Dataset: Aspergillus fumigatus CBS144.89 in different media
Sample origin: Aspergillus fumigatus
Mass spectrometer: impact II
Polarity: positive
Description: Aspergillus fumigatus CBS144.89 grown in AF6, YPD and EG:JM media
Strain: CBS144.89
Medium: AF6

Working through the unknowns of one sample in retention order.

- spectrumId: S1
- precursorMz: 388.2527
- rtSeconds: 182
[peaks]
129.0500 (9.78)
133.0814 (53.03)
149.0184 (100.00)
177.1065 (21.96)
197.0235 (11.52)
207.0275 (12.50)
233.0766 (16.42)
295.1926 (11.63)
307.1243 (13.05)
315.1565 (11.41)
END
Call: Best ion formula, uncertain: C16H38NO9+. This scan alone may not settle the call. Much of the strong signal is not assigned to this ion.

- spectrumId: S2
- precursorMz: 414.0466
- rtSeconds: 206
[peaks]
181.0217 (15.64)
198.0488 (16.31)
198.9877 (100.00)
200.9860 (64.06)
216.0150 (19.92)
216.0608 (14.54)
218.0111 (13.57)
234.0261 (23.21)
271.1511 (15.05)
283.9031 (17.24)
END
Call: Best ion formula, uncertain: C12H23Cl3NO8+.

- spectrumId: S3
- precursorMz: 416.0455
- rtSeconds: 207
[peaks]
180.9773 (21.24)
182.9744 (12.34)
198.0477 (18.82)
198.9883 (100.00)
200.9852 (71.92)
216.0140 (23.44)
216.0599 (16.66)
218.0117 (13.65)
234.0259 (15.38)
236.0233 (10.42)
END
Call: Best ion formula, uncertain: C12H23Cl3NO8+. The selected precursor is its M+2 isotope peak.

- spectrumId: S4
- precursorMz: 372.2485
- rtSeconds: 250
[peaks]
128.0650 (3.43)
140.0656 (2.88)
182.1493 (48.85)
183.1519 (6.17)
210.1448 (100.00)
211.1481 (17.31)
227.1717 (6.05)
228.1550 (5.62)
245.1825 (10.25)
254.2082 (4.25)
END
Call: Best ion formula, uncertain: C18H34N3O5+. (p = 0.67).
Peaks: 210.1448: C7H20N3O4+ loss of C11H14O
Ranked candidates for C18H33N3O5 [M+H]+: NC(=O)CCCCC(=O)NCCCCCCNC(=O)CCCCC(=O)O (in silico) (0.14); none of these (0.86)

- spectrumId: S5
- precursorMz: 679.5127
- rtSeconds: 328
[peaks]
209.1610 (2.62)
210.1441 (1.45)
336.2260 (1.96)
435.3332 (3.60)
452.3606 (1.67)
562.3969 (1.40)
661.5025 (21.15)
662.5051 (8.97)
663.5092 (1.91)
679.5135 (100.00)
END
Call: [M+H]+ of C36H66N6O6; best candidate, uncertain: O=C1CCCCC(=O)NCCCCCCNC(=O)CCCCC(=O)NCCCCCCNC(=O)CCCCC(=O)NCCCCCCN1. (p = 0.61).
Peaks: 679.5135: precursor; 661.5025: C36H65N6O5+ loss of H2O; 562.3969: C30H52N5O5+ loss of C6H15NO; 435.3332: C24H43N4O3+; 210.1441: C7H20N3O4+; 209.1610: C7H21N4O3+
Ranked candidates for C36H66N6O6 [M+H]+: O=C1CCCCC(=O)NCCCCCCNC(=O)CCCCC(=O)NCCCCCCNC(=O)CCCCC(=O)NCCCCCCN1 (0.61); none of these (0.39)

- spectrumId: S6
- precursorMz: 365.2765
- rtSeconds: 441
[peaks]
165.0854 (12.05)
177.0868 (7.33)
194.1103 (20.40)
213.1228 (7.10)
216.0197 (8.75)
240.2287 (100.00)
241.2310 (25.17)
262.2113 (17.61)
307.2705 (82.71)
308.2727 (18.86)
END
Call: Best ion formula, uncertain: C19H38N2NaO3+.

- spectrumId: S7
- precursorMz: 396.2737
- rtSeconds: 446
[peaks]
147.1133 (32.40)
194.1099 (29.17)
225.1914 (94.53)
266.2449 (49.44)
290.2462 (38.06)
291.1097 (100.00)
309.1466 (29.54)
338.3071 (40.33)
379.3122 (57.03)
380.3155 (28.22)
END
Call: Best ion formula, uncertain: C22H38NO5+. Much of the strong signal is not assigned to this ion.

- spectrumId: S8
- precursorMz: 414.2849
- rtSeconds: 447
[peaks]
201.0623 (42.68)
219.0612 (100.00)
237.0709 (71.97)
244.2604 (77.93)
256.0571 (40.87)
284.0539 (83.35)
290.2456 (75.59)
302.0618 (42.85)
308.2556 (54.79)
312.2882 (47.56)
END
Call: Best ion formula, uncertain: C22H40NO6+. Much of the strong signal is not assigned to this ion.

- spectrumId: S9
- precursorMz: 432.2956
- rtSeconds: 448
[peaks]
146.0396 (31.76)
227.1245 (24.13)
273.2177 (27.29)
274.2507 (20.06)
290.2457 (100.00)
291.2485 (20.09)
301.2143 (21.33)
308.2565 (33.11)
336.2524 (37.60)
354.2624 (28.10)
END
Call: Composition C22H42NO7+; not identified further.

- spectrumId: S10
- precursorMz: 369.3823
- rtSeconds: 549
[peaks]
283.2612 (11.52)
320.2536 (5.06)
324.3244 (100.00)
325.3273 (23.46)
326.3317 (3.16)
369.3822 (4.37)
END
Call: Composition C23H49N2O+; not identified further.

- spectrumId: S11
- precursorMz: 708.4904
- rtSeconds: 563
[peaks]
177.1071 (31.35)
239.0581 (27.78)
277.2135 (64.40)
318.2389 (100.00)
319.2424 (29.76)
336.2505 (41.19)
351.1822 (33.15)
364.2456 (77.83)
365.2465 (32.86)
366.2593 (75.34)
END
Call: Best ion formula, uncertain: C36H70NO12+. This spectrum alone may not be enough to confirm it.

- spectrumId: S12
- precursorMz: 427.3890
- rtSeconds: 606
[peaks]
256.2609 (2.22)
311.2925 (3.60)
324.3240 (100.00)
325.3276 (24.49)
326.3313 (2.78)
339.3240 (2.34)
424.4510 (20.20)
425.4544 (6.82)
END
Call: Composition C25H51N2O3+; not identified further.

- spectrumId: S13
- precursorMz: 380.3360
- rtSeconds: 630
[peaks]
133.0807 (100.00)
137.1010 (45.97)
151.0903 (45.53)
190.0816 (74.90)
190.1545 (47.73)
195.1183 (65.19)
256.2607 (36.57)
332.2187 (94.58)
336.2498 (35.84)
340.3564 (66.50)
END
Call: Best ion formula, uncertain: C20H46NO5+. Much of the strong signal is not assigned to this ion.

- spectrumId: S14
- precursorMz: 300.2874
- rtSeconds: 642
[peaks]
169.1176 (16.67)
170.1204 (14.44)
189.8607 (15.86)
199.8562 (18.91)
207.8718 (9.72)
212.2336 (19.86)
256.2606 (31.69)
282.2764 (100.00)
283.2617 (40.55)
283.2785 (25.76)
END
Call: Best ion formula, uncertain: C18H38NO2+. Much of the strong signal is not assigned to this ion.

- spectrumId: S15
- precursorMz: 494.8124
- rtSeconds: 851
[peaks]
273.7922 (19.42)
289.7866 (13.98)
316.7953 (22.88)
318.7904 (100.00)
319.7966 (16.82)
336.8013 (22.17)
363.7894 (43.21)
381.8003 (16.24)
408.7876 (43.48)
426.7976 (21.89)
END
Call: Likely inorganic or metal-containing ion. (p = 0.80)
